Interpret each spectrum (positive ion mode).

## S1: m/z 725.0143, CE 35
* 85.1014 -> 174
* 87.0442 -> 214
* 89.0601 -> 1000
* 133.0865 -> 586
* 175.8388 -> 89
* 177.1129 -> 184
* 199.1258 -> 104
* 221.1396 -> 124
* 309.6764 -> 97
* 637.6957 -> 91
Small ions: 89.0601 C4H9O2+, 87.0442 C4H7O2+, 85.1014 C6H13+. Often a marker: 89.0601 (polyethylene glycol unit); isomers are possible. Formula: undetermined. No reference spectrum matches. tR 19 s.

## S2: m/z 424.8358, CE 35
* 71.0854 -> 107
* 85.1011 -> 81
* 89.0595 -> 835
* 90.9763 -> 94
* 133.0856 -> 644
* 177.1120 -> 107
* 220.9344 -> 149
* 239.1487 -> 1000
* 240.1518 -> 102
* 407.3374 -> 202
Small ions: 133.0856 C6H13O3+, 89.0595 C4H9O2+, 85.1011 C6H13+, 71.0854 C5H11+. Often a marker: 133.0856 (polyethylene glycol unit), 89.0595 (polyethylene glycol unit); isomers are possible. Formula: undetermined. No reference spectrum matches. The spectrum may be mixed. tR 22 s.

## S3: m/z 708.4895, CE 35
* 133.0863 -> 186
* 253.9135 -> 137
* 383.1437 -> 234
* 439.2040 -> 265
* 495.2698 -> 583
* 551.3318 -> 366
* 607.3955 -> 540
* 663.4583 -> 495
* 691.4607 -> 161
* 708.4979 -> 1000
Precursor loses NH3 to 691.4607. Formula: undetermined. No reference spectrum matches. tR 38 s.

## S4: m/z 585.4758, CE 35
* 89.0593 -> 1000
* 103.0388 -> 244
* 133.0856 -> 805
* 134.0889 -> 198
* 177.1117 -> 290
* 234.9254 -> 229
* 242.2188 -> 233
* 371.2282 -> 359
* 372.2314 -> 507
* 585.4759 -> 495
Small ions: 133.0856 C6H13O3+, 103.0388 C4H7O3+, 89.0593 C4H9O2+. Often a marker: 133.0856 (polyethylene glycol unit), 89.0593 (polyethylene glycol unit); isomers are possible. Formula: undetermined. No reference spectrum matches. The spectrum may be mixed. tR 20 s.

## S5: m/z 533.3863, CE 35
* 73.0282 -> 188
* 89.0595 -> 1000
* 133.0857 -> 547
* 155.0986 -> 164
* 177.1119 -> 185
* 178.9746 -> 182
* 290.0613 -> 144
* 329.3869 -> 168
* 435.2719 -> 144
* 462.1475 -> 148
Small ions: 133.0857 C6H13O3+, 89.0595 C4H9O2+, 73.0282 C3H5O2+. Often a marker: 133.0857 (polyethylene glycol unit), 89.0595 (polyethylene glycol unit); isomers are possible. Formula: undetermined. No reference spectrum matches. The spectrum may be mixed. tR 4 s.

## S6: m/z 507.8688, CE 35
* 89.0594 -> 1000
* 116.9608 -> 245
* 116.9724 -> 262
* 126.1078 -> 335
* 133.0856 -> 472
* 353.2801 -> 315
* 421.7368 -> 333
Small ions: 133.0856 C6H13O3+, 89.0594 C4H9O2+. Often a marker: 133.0856 (polyethylene glycol unit), 89.0594 (polyethylene glycol unit); isomers are possible. Formula: undetermined. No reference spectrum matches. tR 45 s.

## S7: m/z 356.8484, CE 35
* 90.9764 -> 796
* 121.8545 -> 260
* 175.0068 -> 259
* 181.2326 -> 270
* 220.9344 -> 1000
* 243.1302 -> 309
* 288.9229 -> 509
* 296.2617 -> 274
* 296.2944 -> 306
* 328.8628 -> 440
Likely inorganic or metal-containing ion. Confidence 0.80. tR 25 s.

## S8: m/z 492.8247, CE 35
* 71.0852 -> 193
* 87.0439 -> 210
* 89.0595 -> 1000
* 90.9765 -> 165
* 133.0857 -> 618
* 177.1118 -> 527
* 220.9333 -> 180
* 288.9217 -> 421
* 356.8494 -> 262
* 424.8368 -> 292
Small ions: 133.0857 C6H13O3+, 89.0595 C4H9O2+, 87.0439 C4H7O2+, 71.0852 C5H11+. Often a marker: 133.0857 (polyethylene glycol unit), 89.0595 (polyethylene glycol unit); isomers are possible. Formula: undetermined. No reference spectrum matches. tR 34 s.

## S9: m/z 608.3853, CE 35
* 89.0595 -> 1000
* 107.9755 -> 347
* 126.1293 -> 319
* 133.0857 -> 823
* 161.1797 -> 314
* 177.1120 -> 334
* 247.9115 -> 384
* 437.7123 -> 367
Likely HO-PEG13-OH, OCCOCCOCCOCCOCCOCCOCCOCCOCCOCCOCCOCCOCCO (C26H54O14, [M+NH4]+). Class: Organooxygen compounds. Confidence 0.80. tR 36 s.
Possible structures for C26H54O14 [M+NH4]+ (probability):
  HO-PEG13-OH, OCCOCCOCCOCCOCCOCCOCCOCCOCCOCCOCCOCCOCCO, p=0.80
  none of these, p=0.20
Peaks:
  177.1120 = C8H17O4+
  133.0857 = C6H13O3+
  89.0595 = C4H9O2+

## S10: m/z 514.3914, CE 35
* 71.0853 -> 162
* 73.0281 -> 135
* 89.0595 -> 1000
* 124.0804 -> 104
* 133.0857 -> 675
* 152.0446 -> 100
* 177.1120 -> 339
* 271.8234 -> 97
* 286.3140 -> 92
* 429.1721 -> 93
Small ions: 152.0446 C6H6N3O2+, 133.0857 C6H13O3+, 89.0595 C4H9O2+, 73.0281 C3H5O2+, 71.0853 C5H11+. Often a marker: 133.0857 (polyethylene glycol unit), 89.0595 (polyethylene glycol unit); isomers are possible. Formula: undetermined. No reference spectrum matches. tR 22 s.

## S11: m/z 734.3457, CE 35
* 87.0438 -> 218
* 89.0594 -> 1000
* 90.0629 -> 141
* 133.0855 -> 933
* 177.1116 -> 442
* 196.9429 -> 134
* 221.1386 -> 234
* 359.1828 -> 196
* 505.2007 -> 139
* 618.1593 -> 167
Small ions: 133.0855 C6H13O3+, 89.0594 C4H9O2+, 87.0438 C4H7O2+. Often a marker: 133.0855 (polyethylene glycol unit), 89.0594 (polyethylene glycol unit); isomers are possible. Formula: undetermined. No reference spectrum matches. tR 4 s.

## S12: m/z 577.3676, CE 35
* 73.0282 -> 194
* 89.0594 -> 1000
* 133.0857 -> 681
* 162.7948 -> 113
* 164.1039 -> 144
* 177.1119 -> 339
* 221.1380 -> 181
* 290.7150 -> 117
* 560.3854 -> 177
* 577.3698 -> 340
Small ions: 133.0857 C6H13O3+, 89.0594 C4H9O2+, 73.0282 C3H5O2+. Often a marker: 133.0857 (polyethylene glycol unit), 89.0594 (polyethylene glycol unit); isomers are possible. Formula: undetermined. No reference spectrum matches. tR 23 s.

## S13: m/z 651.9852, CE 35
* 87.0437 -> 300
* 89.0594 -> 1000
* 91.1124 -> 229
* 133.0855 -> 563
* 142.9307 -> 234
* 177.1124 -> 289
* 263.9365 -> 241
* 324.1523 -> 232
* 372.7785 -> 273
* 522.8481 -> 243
Small ions: 133.0855 C6H13O3+, 89.0594 C4H9O2+, 87.0437 C4H7O2+. Often a marker: 133.0855 (polyethylene glycol unit), 89.0594 (polyethylene glycol unit); isomers are possible. Formula: undetermined. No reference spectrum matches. The spectrum may be mixed. tR 7 s.

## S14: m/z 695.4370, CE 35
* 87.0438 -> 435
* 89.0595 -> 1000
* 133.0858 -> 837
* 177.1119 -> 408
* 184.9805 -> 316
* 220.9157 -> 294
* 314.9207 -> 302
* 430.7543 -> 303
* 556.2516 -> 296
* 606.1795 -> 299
Small ions: 133.0858 C6H13O3+, 89.0595 C4H9O2+, 87.0438 C4H7O2+. Often a marker: 133.0858 (polyethylene glycol unit), 89.0595 (polyethylene glycol unit); isomers are possible. Formula: undetermined. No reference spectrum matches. tR 30 s.

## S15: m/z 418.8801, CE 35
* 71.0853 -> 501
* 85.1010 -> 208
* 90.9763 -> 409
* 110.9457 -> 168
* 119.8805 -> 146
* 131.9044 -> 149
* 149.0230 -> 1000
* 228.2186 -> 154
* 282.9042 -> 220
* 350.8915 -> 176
Small ions: 85.1010 C6H13+, 71.0853 C5H11+. Formula: undetermined. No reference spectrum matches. The spectrum may be mixed. tR 40 s.

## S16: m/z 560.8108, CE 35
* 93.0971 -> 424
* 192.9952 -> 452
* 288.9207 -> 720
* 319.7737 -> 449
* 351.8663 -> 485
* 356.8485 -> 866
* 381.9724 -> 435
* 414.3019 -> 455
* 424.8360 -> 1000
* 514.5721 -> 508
Likely inorganic or metal-containing ion. Confidence 0.65. tR 46 s.

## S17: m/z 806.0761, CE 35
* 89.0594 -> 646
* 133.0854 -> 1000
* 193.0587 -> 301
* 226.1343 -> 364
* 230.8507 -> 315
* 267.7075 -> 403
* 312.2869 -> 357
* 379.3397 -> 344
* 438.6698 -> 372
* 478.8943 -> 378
Small ions: 133.0854 C6H13O3+, 89.0594 C4H9O2+. Often a marker: 133.0854 (polyethylene glycol unit), 89.0594 (polyethylene glycol unit); isomers are possible. Formula: undetermined. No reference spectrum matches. The spectrum may be mixed. tR 8 s.

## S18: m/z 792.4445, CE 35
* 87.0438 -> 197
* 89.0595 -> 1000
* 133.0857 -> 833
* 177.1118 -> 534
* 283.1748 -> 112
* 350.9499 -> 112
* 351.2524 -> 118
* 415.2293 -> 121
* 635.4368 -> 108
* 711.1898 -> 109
Small ions: 133.0857 C6H13O3+, 89.0595 C4H9O2+, 87.0438 C4H7O2+. Often a marker: 133.0857 (polyethylene glycol unit), 89.0595 (polyethylene glycol unit); isomers are possible. Formula: undetermined. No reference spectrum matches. tR 38 s.

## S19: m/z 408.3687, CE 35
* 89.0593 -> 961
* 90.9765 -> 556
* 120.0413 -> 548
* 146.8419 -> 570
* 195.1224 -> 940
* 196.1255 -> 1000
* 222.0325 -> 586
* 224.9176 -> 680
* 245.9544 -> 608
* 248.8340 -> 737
Tentative composition C22H50NO5+. The call may need more than this one scan. Much of the strong signal is not assigned to this ion. tR 19 s.

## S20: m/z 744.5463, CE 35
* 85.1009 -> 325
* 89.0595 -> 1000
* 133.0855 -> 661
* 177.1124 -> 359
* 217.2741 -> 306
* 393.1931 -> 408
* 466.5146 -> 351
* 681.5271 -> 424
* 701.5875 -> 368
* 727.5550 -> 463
Small ions: 133.0855 C6H13O3+, 89.0595 C4H9O2+, 85.1009 C6H13+. Often a marker: 133.0855 (polyethylene glycol unit), 89.0595 (polyethylene glycol unit); isomers are possible. Formula: undetermined. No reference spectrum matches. tR 44 s.

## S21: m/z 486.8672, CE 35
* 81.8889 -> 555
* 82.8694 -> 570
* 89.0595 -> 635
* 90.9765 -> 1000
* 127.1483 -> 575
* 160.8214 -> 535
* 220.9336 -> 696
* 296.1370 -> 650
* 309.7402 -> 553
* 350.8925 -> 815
Likely inorganic or metal-containing ion. Confidence 0.65. tR 19 s.

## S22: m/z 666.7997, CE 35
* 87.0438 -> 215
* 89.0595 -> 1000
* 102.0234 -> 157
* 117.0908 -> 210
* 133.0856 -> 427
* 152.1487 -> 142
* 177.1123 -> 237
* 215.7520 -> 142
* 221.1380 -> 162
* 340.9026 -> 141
Small ions: 133.0856 C6H13O3+, 117.0908 C6H13O2+, 89.0595 C4H9O2+, 87.0438 C4H7O2+. Often a marker: 133.0856 (polyethylene glycol unit), 89.0595 (polyethylene glycol unit); isomers are possible. Formula: undetermined. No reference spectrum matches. The spectrum may be mixed. tR 6 s.

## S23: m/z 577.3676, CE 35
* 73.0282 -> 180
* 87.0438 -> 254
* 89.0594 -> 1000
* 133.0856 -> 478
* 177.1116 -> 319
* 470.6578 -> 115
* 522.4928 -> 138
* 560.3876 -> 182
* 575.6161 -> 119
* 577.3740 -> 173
Small ions: 133.0856 C6H13O3+, 89.0594 C4H9O2+, 87.0438 C4H7O2+, 73.0282 C3H5O2+. Often a marker: 133.0856 (polyethylene glycol unit), 89.0594 (polyethylene glycol unit); isomers are possible. Formula: undetermined. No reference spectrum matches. tR 46 s.

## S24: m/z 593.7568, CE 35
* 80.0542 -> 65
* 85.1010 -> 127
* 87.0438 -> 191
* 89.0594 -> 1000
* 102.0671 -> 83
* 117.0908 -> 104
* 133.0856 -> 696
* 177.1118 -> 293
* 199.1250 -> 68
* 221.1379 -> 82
Small ions: 133.0856 C6H13O3+, 117.0908 C6H13O2+, 89.0594 C4H9O2+, 87.0438 C4H7O2+, 85.1010 C6H13+. Often a marker: 133.0856 (polyethylene glycol unit), 89.0594 (polyethylene glycol unit); isomers are possible. Formula: undetermined. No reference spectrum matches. tR 8 s.

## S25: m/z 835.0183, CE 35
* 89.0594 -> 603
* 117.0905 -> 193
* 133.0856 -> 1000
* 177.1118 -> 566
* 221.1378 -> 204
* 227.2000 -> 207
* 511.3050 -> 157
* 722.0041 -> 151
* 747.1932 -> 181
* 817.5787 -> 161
Small ions: 133.0856 C6H13O3+, 117.0905 C6H13O2+, 89.0594 C4H9O2+. Often a marker: 133.0856 (polyethylene glycol unit), 89.0594 (polyethylene glycol unit); isomers are possible. Formula: undetermined. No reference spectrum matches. tR 22 s.

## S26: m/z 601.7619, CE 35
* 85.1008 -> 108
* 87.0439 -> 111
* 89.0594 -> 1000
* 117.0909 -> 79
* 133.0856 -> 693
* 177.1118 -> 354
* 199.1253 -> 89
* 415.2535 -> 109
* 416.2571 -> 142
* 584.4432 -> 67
Small ions: 133.0856 C6H13O3+, 117.0909 C6H13O2+, 89.0594 C4H9O2+, 87.0439 C4H7O2+, 85.1008 C6H13+. Often a marker: 133.0856 (polyethylene glycol unit), 89.0594 (polyethylene glycol unit); isomers are possible. Formula: undetermined. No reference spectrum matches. The spectrum may be mixed. tR 10 s.

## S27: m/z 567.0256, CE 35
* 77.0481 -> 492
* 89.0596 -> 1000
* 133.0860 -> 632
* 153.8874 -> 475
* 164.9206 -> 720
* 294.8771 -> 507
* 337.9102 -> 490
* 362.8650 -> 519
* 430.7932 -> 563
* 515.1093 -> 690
Likely inorganic or metal-containing ion. A better scan would help confirm this. Confidence 0.77. The spectrum may be mixed. tR 6 s.

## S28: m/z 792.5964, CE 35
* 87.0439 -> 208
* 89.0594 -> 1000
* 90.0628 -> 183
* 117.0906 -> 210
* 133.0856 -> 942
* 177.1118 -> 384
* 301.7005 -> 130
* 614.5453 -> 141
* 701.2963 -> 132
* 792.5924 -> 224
Small ions: 133.0856 C6H13O3+, 117.0906 C6H13O2+, 89.0594 C4H9O2+, 87.0439 C4H7O2+. Often a marker: 133.0856 (polyethylene glycol unit), 89.0594 (polyethylene glycol unit); isomers are possible. Formula: undetermined. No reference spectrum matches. The spectrum may be mixed. tR 2 s.

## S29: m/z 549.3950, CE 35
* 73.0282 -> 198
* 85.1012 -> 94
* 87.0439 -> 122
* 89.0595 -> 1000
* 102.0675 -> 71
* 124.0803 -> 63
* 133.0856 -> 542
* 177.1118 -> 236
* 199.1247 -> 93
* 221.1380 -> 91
Small ions: 133.0856 C6H13O3+, 89.0595 C4H9O2+, 87.0439 C4H7O2+, 85.1012 C6H13+, 73.0282 C3H5O2+. Often a marker: 133.0856 (polyethylene glycol unit), 89.0595 (polyethylene glycol unit); isomers are possible. Formula: undetermined. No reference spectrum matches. tR 14 s.

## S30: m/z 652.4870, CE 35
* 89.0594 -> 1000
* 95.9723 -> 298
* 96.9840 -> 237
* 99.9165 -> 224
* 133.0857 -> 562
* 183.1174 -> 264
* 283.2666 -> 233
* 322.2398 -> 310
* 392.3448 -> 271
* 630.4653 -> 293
Small ions: 133.0857 C6H13O3+, 89.0594 C4H9O2+. Often a marker: 133.0857 (polyethylene glycol unit), 89.0594 (polyethylene glycol unit); isomers are possible. Formula: undetermined. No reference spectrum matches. tR 41 s.

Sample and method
Organism or sample type: Homo sapiens
Instrument: Obitrap ID-X Tribrid
Material: tibial bone
Decomposition stage: Fresh
Method: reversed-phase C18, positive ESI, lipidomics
Time: 2-10 days (fresh, pre-placement)
Clinical group: deceased body donor
Title: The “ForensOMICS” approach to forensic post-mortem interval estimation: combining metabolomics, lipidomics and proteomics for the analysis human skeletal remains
